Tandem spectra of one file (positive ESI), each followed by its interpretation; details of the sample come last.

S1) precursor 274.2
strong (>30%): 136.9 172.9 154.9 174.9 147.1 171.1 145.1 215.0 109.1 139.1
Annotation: Best ion formula, uncertain: C17H24NO2+. tR 435 s.

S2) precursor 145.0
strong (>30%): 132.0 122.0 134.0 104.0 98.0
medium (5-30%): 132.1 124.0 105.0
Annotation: Reads as inorganic or metal-containing ion. Confidence 0.80. tR 535 s.

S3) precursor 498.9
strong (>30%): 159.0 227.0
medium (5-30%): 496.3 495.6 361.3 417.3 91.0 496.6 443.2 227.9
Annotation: Reads as inorganic or metal-containing ion. A better scan would help confirm this. Confidence 0.74. tR 786 s.

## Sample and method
Listed for the study as a whole: Acropora, Porites
Mass spectrometer: maXis
Sample: material: coral or algae tissue disc; setting: Vostok island; extract: 70% methanol; transect sample: D; method: maXis qTOF positive mode
Data set: Southern Line Islands Coral Interactions metabolome
MassIVE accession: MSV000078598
